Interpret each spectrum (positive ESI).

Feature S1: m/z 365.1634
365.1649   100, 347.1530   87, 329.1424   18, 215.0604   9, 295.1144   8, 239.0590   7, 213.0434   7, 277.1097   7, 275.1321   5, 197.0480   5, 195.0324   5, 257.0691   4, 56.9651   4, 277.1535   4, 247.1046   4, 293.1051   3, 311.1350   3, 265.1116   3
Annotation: Ranked ion formulas (unconfirmed): C16H29O7S+ (68% of fragment height). Mass differences fit H2O to 347.1530, 2 H2O to 329.1424. RT 11.3 min. Energy setting: 32.

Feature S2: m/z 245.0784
227.1806   100, 161.0967   92 "C11H13O+ (loss of CHNaO3)", 119.0856   70 "C9H11+ (loss of C3H3NaO4)", 133.1012   69 "C10H13+ (loss of C2HNaO4)", 171.1168   59, 147.1172   55, 147.0808   53 "C10H11O+ (loss of C2H3NaO3)", 131.0855   53 "C10H11+ (loss of C2H3NaO4)", 157.1015   47, 175.1123   47, 217.1964   45, 91.0543   42 "C7H7+ (loss of C5H7NaO4)", 145.1012   41, 185.1320   40, 161.1326   39, 105.0700   38 "C8H9+ (loss of C4H5NaO4)", 143.0856   36 "C11H11+ (loss of CH3NaO4)", 129.0701   29 "C10H9+ (loss of C2H5NaO4)", 201.1646   26, 81.0700   26 "C6H9+ (loss of C6H5NaO4)", 67.0544   23 "C5H7+ (loss of C7H7NaO4)", 93.0699   22 "C7H9+ (loss of C5H5NaO4)", 135.0804   22 "C9H11O+ (loss of C3H3NaO3)", 117.0699   21 "C9H9+ (loss of C3H5NaO4)", 95.0856   21 "C7H11+ (loss of C5H3NaO4)", 149.0960   20 "C10H13O+ (loss of C2HNaO3)", 189.1278   20, 135.1160   18, 121.1015   18 "C9H13+ (loss of C3HNaO4)", 159.1173   18, 57.0701   15 "C4H9+ (loss of C8H5NaO4)", 107.0851   14 "C8H11+ (loss of C4H3NaO4)", 183.9123   14, 133.0667   14, 109.1010   14 "C8H13+ (loss of C4HNaO4)", 55.0545   13 "C4H7+ (loss of C8H7NaO4)"
Annotation: Tentative composition C12H14NaO4+. (p = 0.59) The spectrum may be mixed. RT 11.2 min. Energy setting: 32.

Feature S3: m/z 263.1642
263.1644   100 "C16H23O3+ precursor", 245.1523   44, 235.1697   25 "C15H23O2+ (loss of CO)", 84.9597   25, 174.9014   20, 248.9021   17, 121.0656   16 "C8H9O+ (loss of C8H14O2)", 147.0805   16 "C10H11O+ (loss of C6H12O2)", 231.0913   13, 105.0700   13 "C8H9+ (loss of C8H14O3)", 93.0702   13 "C7H9+ (loss of C9H14O3)", 217.1588   12 "C15H21O+ (loss of CH2O2)", 99.0803   12 "C6H11O+ (loss of C10H12O2)", 208.8832   12, 119.0855   12 "C9H11+ (loss of C7H12O3)", 192.9103   11, 203.1432   10 "C14H19O+ (loss of C2H4O2)", 71.0854   9 "C5H11+ (loss of C11H12O3)", 248.9678   8, 161.0955   8 "C11H13O+ (loss of C5H10O2)", 91.0541   8 "C7H7+ (loss of C9H16O3)", 190.8720   7, 185.1312   7, 107.0862   7 "C8H11+ (loss of C8H12O3)", 133.0645   7 "C9H9O+ (loss of C7H14O2)", 133.1016   6 "C10H13+ (loss of C6H10O3)", 189.1623   6, 81.0698   5 "C6H9+ (loss of C10H14O3)", 201.1276   5 "C14H17O+ (loss of C2H6O2)", 203.1005   5, 135.1163   5 "C10H15+ (loss of C6H8O3)", 175.1481   5 "C13H19+ (loss of C3H4O3)", 203.1804   4, 131.0850   4 "C10H11+ (loss of C6H12O3)", 79.0536   4 "C6H7+ (loss of C10H16O3)", 230.8898   4
Annotation: Composition C16H23O3+; not identified further. This scan alone may not settle the call. (p = 0.98). RT 11.2 min. Energy setting: 32.

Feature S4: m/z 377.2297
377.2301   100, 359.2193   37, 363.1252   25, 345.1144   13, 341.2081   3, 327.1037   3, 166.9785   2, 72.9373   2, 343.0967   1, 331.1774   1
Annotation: Ion C20H34NaO5+, likely [M+Na]+ of C20H34O5; structure open. RT 11.3 min. Energy setting: 32.

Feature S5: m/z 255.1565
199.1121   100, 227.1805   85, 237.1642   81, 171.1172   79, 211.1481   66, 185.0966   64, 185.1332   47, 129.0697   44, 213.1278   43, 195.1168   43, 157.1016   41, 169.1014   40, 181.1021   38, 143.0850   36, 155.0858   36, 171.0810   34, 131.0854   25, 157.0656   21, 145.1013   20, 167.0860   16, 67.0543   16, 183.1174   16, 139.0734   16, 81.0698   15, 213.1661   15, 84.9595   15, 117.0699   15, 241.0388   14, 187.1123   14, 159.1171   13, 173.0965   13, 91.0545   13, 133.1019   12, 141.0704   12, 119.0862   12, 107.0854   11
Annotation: No confident match or formula. The spectrum may be mixed. RT 11.2 min. Energy setting: 32.

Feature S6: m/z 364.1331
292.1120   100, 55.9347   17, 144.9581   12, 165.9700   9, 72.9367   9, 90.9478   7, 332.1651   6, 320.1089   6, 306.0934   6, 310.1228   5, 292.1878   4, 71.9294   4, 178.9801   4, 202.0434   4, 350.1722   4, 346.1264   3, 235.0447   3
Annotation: Reads as iron adduct ion (FeC15H31NO3Cl+). (p = 0.55). RT 11.3 min. Energy setting: 32.

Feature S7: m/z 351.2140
351.2141   100 "C18H32NaO5+ precursor", 333.2034   16 "C18H30NaO4+ (loss of H2O)", 315.1925   1, 333.1119   1, 289.1815   1
Annotation: Tentative composition C18H32NaO5+. (p = 0.84). RT 11.3 min. Energy setting: 32.

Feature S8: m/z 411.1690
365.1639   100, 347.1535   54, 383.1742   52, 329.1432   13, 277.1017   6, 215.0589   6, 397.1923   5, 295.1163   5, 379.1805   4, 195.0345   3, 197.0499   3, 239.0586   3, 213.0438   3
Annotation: Mass differences fit CO to 383.1742, CH2O2 to 365.1639, CH2O2 + H2O to 347.1535. RT 11.3 min. Energy setting: 32.

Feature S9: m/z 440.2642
422.2516   100, 116.0343   86 "C4H6NO3+", 158.0453   28 "C6H8NO4+", 263.2007   24 "C17H27O2+ (loss of C6H11NO5)", 301.2173   21 "C20H29O2+ (loss of C3H9NO5)", 70.0289   13 "C3H4NO+", 404.2423   13 "C23H34NO5+ (loss of 2 H2O)", 132.0663   12 "C5H10NO3+", 107.0860   12 "C8H11+", 313.8088   11, 147.1173   10 "C11H15+", 275.2036   10, 245.1924   10, 297.8203   10, 133.1013   10 "C10H13+", 135.0768   10, 208.8784   9, 72.9377   9, 314.7061   8
Annotation: Tentative composition C23H38NO7+. (p = 0.86). RT 11.2 min. Energy setting: 32.

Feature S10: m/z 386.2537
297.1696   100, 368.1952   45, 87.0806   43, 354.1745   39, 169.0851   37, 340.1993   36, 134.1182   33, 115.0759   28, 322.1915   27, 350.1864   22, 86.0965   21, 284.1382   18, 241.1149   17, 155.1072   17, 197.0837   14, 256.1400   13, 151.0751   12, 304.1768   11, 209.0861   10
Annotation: Small ions: 155.1072 C9H15O2+, 134.1182 C6H16NO2+, 115.0759 C6H11O2+, 87.0806 C5H11O+, 86.0965 C5H12N+. RT 11.2 min. Energy setting: 32.

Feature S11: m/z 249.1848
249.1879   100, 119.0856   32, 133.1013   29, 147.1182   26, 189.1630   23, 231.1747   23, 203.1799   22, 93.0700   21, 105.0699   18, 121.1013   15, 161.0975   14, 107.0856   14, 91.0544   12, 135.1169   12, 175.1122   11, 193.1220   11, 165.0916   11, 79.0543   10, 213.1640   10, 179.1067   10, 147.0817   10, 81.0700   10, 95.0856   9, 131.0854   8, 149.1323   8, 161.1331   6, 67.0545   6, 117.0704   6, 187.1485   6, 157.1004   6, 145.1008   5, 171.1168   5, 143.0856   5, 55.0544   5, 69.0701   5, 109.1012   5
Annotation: Mass differences fit H2O to 231.1747, CH2O2 to 203.1799, C4H8 to 193.1220, C2H4O2 to 189.1630. Small ions: 165.0916 C10H13O2+, 161.1331 C12H17+, 149.1323 C11H17+, 145.1008 C11H13+, 135.1169 C10H15+, 133.1013 C10H13+, 131.0854 C10H11+, 121.1013 C9H13+, 119.0856 C9H11+, 117.0704 C9H9+, 109.1012 C8H13+, 107.0856 C8H11+, 105.0699 C8H9+, 95.0856 C7H11+, 93.0700 C7H9+, 91.0544 C7H7+, 81.0700 C6H9+, 79.0543 C6H7+, 69.0701 C5H9+, 67.0545 C5H7+, 55.0544 C4H7+. RT 11.3 min. Energy setting: 32.

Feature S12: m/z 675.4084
349.1984   100 "C18H30NaO5+", 331.1765   5 "C16H27O7+"
Annotation: Composition C36H60NaO10+; not identified further. This scan alone may not settle the call. (p = 0.92). RT 11.3 min. Energy setting: 32.

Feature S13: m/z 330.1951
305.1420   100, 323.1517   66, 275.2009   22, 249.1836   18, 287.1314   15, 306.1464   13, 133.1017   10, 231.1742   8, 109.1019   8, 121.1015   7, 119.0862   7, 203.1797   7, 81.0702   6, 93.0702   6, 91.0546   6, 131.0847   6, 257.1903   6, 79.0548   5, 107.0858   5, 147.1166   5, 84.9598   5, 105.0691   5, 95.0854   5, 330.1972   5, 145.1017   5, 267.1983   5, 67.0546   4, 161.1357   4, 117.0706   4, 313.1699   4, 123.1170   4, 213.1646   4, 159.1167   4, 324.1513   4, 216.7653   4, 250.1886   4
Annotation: Small ions: 133.1017 C10H13+, 121.1015 C9H13+, 119.0862 C9H11+, 107.0858 C8H11+, 93.0702 C7H9+, 91.0546 C7H7+, 81.0702 C6H9+, 79.0548 C6H7+. RT 11.3 min. Energy setting: 32.

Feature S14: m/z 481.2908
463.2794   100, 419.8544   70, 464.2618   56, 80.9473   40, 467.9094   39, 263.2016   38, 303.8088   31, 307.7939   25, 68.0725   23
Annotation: Tentative composition C25H41N2O7+. This scan alone may not settle the call. RT 11.2 min. Energy setting: 32.

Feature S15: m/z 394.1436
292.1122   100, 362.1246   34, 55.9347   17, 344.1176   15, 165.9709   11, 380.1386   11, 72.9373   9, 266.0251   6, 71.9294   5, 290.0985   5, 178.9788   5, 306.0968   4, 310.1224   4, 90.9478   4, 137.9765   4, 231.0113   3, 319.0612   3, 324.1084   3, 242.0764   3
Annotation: Reads as iron adduct ion (FeC16H33NO4Cl+). (p = 0.60). RT 11.3 min. Energy setting: 32.

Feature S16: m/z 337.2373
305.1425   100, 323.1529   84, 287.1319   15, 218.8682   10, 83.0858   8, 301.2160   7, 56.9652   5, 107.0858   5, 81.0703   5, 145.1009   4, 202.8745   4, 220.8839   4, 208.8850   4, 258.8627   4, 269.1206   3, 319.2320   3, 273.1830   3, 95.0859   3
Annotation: Ion C20H33O4+, likely [M+H]+ of C20H32O4; structure open. Much of the strong signal is not assigned to this ion. The spectrum may be mixed. RT 11.3 min. Energy setting: 32.

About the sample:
MS platform: Thermo Q Exactive HF-X Orbitrap
Sample: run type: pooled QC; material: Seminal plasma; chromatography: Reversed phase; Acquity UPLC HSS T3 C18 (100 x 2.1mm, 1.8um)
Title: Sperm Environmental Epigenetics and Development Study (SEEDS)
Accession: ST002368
